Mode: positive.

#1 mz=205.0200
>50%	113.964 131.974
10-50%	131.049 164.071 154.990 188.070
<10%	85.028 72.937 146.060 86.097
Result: Likely inorganic or metal-containing ion. This scan alone may not settle the call. tR 5.5 min.

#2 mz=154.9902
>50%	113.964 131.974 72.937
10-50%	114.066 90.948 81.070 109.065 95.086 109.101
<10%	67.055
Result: Probably not a sample metabolite as such: iron adduct ion, FeC4H7N2O+. tR 5.5 min.

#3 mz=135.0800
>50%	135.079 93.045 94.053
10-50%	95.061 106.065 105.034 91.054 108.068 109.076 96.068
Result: Best ion formula, uncertain: C9H11O+. Possibly formed in the source. tR 5.8 min.

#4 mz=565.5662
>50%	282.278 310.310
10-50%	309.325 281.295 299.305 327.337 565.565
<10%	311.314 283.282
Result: [M+H]+ of C36H72N2O2; probably N-[2-(hexadecanoylamino)ethyl]octadecanamide, CCCCCCCCCCCCCCCCCC(=O)NCCNC(=O)CCCCCCCCCCCCCCC or a near isomer. Likely class: Fatty Acyls. tR 6.3 min.
Assigned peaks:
281.295 = C18H37N2+
282.278 = C18H36NO+
299.305 = C18H39N2O+
309.325 = C20H41N2+
310.310 = C20H40NO+
327.337 = C20H43N2O+
565.565 = C36H73N2O2+ (precursor)
Possible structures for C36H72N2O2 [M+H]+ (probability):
0.73 N-[2-(hexadecanoylamino)ethyl]octadecanamide, CCCCCCCCCCCCCCCCCC(=O)NCCNC(=O)CCCCCCCCCCCCCCC
0.27 other

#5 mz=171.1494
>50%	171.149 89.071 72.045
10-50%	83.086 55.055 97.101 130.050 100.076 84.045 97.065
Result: Tentatively 3-Cyclohexyl-1,1-dimethylurea, CN(C)C(=O)NC1CCCCC1 or a related isomer (C9H18N2O, [M+H]+). tR 5.4 min.
Assigned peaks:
55.055 = C4H7+
72.045 = C3H6NO+
83.086 = C6H11+
84.045 = C4H6NO+
89.071 = C3H9N2O+
97.065 = C6H9O+
97.101 = C7H13+
100.076 = C5H10NO+
171.149 = C9H19N2O+ (precursor)
Possible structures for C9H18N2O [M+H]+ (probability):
0.44 3-Cyclohexyl-1,1-dimethylurea, CN(C)C(=O)NC1CCCCC1
0.56 other

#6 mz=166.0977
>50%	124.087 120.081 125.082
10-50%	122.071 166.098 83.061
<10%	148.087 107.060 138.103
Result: Likely formula C8H11N3O ([M+H]+, ion C8H12N3O+). tR 5.8 min.

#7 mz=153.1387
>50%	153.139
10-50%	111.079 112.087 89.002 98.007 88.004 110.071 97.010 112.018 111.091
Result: Best ion formula, uncertain: C9H17N2+. Another ion of the same compound would help confirm this. Much of the strong signal is not assigned to this ion. tR 6.3 min.

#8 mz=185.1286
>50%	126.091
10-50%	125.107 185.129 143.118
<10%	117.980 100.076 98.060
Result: Tentatively N-[3-(2-oxopyrrolidin-1-yl)propyl]acetamide, CC(=O)NCCCN1CCCC1=O (C9H16N2O2, [M+H]+). tR 5.3 min.
Assigned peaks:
98.060 = C5H8NO+
100.076 = C5H10NO+
125.107 = C7H13N2+
126.091 = C7H12NO+
143.118 = C7H15N2O+
185.129 = C9H17N2O2+ (precursor)
Possible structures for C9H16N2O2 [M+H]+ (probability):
0.67 N-[3-(2-oxopyrrolidin-1-yl)propyl]acetamide, CC(=O)NCCCN1CCCC1=O
0.33 other

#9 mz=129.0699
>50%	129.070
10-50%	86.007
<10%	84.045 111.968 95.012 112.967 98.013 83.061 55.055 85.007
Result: Best ion formula, uncertain: C10H9+. tR 5.4 min.

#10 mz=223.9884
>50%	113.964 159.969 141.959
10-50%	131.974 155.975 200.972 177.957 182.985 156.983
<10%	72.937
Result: Likely inorganic or metal-containing ion. tR 5.2 min.

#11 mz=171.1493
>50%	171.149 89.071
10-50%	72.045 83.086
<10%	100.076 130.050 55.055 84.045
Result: Tentatively 3-Cyclohexyl-1,1-dimethylurea, CN(C)C(=O)NC1CCCCC1 or a related isomer (C9H18N2O, [M+H]+). tR 5.8 min.
Assigned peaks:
55.055 = C4H7+
72.045 = C3H6NO+
83.086 = C6H11+
84.045 = C4H6NO+
89.071 = C3H9N2O+
100.076 = C5H10NO+
171.149 = C9H19N2O+ (precursor)
Possible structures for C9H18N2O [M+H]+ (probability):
0.45 3-Cyclohexyl-1,1-dimethylurea, CN(C)C(=O)NC1CCCCC1
0.55 other

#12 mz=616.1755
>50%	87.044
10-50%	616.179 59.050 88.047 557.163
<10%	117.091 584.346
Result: By mass alone: 117.091 C6H13O2+, 87.044 C4H7O2+, 59.050 C3H7O+. Candidate ion formulas, none certain: C40H26NO6+ (64% of fragment height). tR 5.3 min.

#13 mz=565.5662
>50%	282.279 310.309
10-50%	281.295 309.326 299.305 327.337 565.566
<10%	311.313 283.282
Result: [M+H]+ of C36H72N2O2; probably N-[2-(hexadecanoylamino)ethyl]octadecanamide, CCCCCCCCCCCCCCCCCC(=O)NCCNC(=O)CCCCCCCCCCCCCCC or a near isomer. Likely class: Fatty Acyls. tR 5.9 min.
Assigned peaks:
281.295 = C18H37N2+
282.279 = C18H36NO+
299.305 = C18H39N2O+
309.326 = C20H41N2+
310.309 = C20H40NO+
327.337 = C20H43N2O+
565.566 = C36H73N2O2+ (precursor)
Possible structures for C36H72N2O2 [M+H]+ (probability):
0.73 N-[2-(hexadecanoylamino)ethyl]octadecanamide, CCCCCCCCCCCCCCCCCC(=O)NCCNC(=O)CCCCCCCCCCCCCCC
0.27 other

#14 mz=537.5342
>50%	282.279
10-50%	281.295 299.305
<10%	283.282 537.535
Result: Tentatively N-[2-(hexadecanoylamino)ethyl]hexadecanamide, CCCCCCCCCCCCCCCC(=O)NCCNC(=O)CCCCCCCCCCCCCCC or a related isomer (C34H68N2O2, [M+H]+). Likely class: Fatty Acyls. tR 6.1 min.
Assigned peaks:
281.295 = C18H37N2+
282.279 = C18H36NO+
299.305 = C18H39N2O+
537.535 = C34H69N2O2+ (precursor)
Possible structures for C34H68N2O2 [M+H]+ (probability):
0.68 N-[2-(hexadecanoylamino)ethyl]hexadecanamide, CCCCCCCCCCCCCCCC(=O)NCCNC(=O)CCCCCCCCCCCCCCC
0.32 other

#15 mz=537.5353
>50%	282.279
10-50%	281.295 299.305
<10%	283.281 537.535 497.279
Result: Tentatively N-[2-(hexadecanoylamino)ethyl]hexadecanamide, CCCCCCCCCCCCCCCC(=O)NCCNC(=O)CCCCCCCCCCCCCCC or a related isomer (C34H68N2O2, [M+H]+). Likely class: Fatty Acyls. tR 5.9 min.
Assigned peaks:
281.295 = C18H37N2+
282.279 = C18H36NO+
299.305 = C18H39N2O+
537.535 = C34H69N2O2+ (precursor)
Possible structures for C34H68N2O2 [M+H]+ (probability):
0.68 N-[2-(hexadecanoylamino)ethyl]hexadecanamide, CCCCCCCCCCCCCCCC(=O)NCCNC(=O)CCCCCCCCCCCCCCC
0.32 other

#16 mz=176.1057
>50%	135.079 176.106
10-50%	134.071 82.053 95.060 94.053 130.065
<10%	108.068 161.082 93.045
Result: Losses from the precursor: C2H6O to 130.065. By mass alone: 161.082 C8H9N4+, 134.071 C7H8N3+, 130.065 C9H8N+. tR 6.1 min.

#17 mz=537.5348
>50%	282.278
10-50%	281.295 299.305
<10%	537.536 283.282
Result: Tentatively N-[2-(hexadecanoylamino)ethyl]hexadecanamide, CCCCCCCCCCCCCCCC(=O)NCCNC(=O)CCCCCCCCCCCCCCC or a related isomer (C34H68N2O2, [M+H]+). tR 6.3 min.
Assigned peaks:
281.295 = C18H37N2+
282.278 = C18H36NO+
299.305 = C18H39N2O+
537.536 = C34H69N2O2+ (precursor)
Possible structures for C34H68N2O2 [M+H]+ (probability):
0.68 N-[2-(hexadecanoylamino)ethyl]hexadecanamide, CCCCCCCCCCCCCCCC(=O)NCCNC(=O)CCCCCCCCCCCCCCC
0.32 other

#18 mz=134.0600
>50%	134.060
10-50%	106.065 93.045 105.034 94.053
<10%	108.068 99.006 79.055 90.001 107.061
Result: Likely formula C8H7NO ([M+H]+, ion C8H8NO+). tR 5.8 min.
Assigned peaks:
79.055 = C6H7+
105.034 = C7H5O+
106.065 = C7H8N+
134.060 = C8H8NO+ (precursor)
Possible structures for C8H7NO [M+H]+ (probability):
0.30 2-Oxindole, O=C1Cc2ccccc2N1
0.10 Isoindolin-1-one, OC1=NCc2ccccc21
0.09 3-hydroxyindole, Oc1c[nH]c2ccccc12
0.51 other

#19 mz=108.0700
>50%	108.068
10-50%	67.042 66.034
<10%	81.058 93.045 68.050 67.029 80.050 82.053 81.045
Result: By mass alone: 93.045 C5H5N2+, 81.045 C4H5N2+, 80.050 C5H6N+, 68.050 C4H6N+, 67.029 C3H3N2+, 66.034 C4H4N+. tR 6.1 min.

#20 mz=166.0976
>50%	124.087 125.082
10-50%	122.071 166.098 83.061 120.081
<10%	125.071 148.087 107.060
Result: Likely formula C8H11N3O ([M+H]+, ion C8H12N3O+). tR 6.3 min.
Assigned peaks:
83.061 = C4H7N2+
107.060 = C6H7N2+
122.071 = C6H8N3+
124.087 = C6H10N3+
125.071 = C6H9N2O+
148.087 = C8H10N3+
166.098 = C8H12N3O+ (precursor)
Possible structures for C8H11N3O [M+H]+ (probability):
0.09 N-(2,5-dimethylpyrimidin-4-yl)acetamide, CC(=O)Nc1nc(C)ncc1C (in silico)
0.04 CC(=O)Nc1cnc(C)nc1C (in silico)
0.04 CC(=O)Nc1nc(C)cnc1C (in silico)
0.83 other

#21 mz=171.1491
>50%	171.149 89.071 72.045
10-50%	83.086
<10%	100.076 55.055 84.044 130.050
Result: Tentatively 3-Cyclohexyl-1,1-dimethylurea, CN(C)C(=O)NC1CCCCC1 or a related isomer (C9H18N2O, [M+H]+). tR 6.1 min.
Assigned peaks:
55.055 = C4H7+
72.045 = C3H6NO+
83.086 = C6H11+
84.044 = C4H6NO+
89.071 = C3H9N2O+
100.076 = C5H10NO+
171.149 = C9H19N2O+ (precursor)
Possible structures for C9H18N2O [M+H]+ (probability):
0.46 3-Cyclohexyl-1,1-dimethylurea, CN(C)C(=O)NC1CCCCC1
0.54 other

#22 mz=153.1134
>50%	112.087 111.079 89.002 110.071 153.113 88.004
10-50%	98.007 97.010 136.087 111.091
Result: Ion formula C7H13N4+; adduct and structure open. This scan alone may not settle the call. tR 6.0 min.
Assigned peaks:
110.071 = C5H8N3+
111.091 = C6H11N2+
112.087 = C5H10N3+
136.087 = C7H10N3+
153.113 = C7H13N4+ (precursor)

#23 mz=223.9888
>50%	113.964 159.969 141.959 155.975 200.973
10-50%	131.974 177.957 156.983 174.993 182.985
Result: Likely inorganic or metal-containing ion. tR 5.7 min.

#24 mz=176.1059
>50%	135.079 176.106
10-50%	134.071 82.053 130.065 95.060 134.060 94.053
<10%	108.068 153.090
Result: Best ion formula, uncertain: C11H14NO+. This spectrum alone may not be enough to confirm it. tR 5.8 min.

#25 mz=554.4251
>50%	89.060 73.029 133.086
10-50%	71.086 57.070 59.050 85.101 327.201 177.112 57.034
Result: Likely formula C28H56O9 ([M+NH4]+, ion C28H60NO9+). This scan alone may not settle the call. tR 5.8 min.
Assigned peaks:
57.034 = C3H5O+
57.070 = C4H9+
59.050 = C3H7O+
71.086 = C5H11+
73.029 = C3H5O2+
85.101 = C6H13+
89.060 = C4H9O2+
133.086 = C6H13O3+
177.112 = C8H17O4+
327.201 = C14H31O8+
Possible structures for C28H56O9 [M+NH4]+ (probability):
0.21 CCCCCCCCCCCCCC(=O)OCCOCCOCCOCCOCCOCCOCCO
0.79 other

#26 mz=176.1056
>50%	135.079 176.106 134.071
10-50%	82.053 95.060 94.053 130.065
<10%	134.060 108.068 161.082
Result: Best ion formula, uncertain: C9H15NNaO+. Another ion of the same compound would help confirm this. tR 6.0 min.

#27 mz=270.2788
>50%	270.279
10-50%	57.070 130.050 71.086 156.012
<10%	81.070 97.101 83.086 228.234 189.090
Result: Best ion formula, uncertain: C17H36NO+. tR 5.9 min.
Assigned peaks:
57.070 = C4H9+
71.086 = C5H11+
81.070 = C6H9+
83.086 = C6H11+
97.101 = C7H13+
270.279 = C17H36NO+ (precursor)

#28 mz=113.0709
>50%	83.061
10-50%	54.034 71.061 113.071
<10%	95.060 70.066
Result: Likely formula C5H8N2O ([M+H]+, ion C5H9N2O+). tR 5.7 min.
Assigned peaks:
54.034 = C3H4N+
70.066 = C4H8N+
71.061 = C3H7N2+
83.061 = C4H7N2+
95.060 = C5H7N2+
113.071 = C5H9N2O+ (precursor)

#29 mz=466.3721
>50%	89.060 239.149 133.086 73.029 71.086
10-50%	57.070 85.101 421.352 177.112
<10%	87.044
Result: Likely formula C24H48O7 ([M+NH4]+, ion C24H52NO7+). Likely class: Carboxylic acids and derivatives. This scan alone may not settle the call. tR 6.2 min.
Assigned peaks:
57.070 = C4H9+
71.086 = C5H11+
73.029 = C3H5O2+
85.101 = C6H13+
87.044 = C4H7O2+
239.149 = C10H23O6+
421.352 = C23H49O6+
Possible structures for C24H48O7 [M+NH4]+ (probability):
0.05 CCCCCCCCCCCCCC(=O)OCCOCCOCCOCCOCCO
0.05 CCCCCCCCCCCCCOCCOCCOCCOCCOCCOC=O (in silico)
0.03 CCCCCCCCCCCCOCCOCCOCCOCCOCCOC(C)=O
0.87 other

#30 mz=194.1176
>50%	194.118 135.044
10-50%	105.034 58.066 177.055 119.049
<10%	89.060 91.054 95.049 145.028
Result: Best ion formula, uncertain: C11H16NO2+. tR 5.2 min.
Assigned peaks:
58.066 = C3H8N+
91.054 = C7H7+
95.049 = C6H7O+
105.034 = C7H5O+
119.049 = C8H7O+
135.044 = C8H7O2+
194.118 = C11H16NO2+ (precursor)

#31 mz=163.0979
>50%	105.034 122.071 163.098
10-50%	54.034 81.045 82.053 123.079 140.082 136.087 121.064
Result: Ion formula C8H11N4+; adduct and structure open. tR 5.8 min.
Assigned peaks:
54.034 = C3H4N+
81.045 = C4H5N2+
121.064 = C6H7N3+•
122.071 = C6H8N3+
123.079 = C6H9N3+•
136.087 = C7H10N3+
163.098 = C8H11N4+ (precursor)

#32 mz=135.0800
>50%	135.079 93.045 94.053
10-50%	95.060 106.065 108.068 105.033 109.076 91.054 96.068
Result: Best ion formula, uncertain: C9H11O+. Possibly formed in the source. tR 6.2 min.

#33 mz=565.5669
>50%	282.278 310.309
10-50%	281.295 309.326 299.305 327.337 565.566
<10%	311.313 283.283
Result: [M+H]+ of C36H72N2O2; probably N-[2-(hexadecanoylamino)ethyl]octadecanamide, CCCCCCCCCCCCCCCCCC(=O)NCCNC(=O)CCCCCCCCCCCCCCC or a near isomer. tR 6.1 min.
Assigned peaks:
281.295 = C18H37N2+
282.278 = C18H36NO+
299.305 = C18H39N2O+
309.326 = C20H41N2+
310.309 = C20H40NO+
327.337 = C20H43N2O+
565.566 = C36H73N2O2+ (precursor)
Possible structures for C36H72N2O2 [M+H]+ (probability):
0.73 N-[2-(hexadecanoylamino)ethyl]octadecanamide, CCCCCCCCCCCCCCCCCC(=O)NCCNC(=O)CCCCCCCCCCCCCCC
0.27 other

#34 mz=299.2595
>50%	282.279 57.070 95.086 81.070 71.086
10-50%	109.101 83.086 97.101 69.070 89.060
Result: Likely formula C18H34O3 ([M+H]+, ion C18H35O3+). tR 5.2 min.
Assigned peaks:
57.070 = C4H9+
69.070 = C5H9+
71.086 = C5H11+
81.070 = C6H9+
83.086 = C6H11+
95.086 = C7H11+
97.101 = C7H13+
109.101 = C8H13+
Possible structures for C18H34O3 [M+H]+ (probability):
0.08 FA 18:1+1O, CCCCCCCCC1OC1CCCCCCCC(=O)O
0.92 other

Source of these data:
Organism or sample type: Homo sapiens
Mass spectrometer: Q Exactive
Sample metadata: extract: methanol; method: C18 positive ESI, Q Exactive; material: urine; clinical group: healthy
Study: Amerindians UrbanizationGradient
Keywords: feces, urine, skin, urban
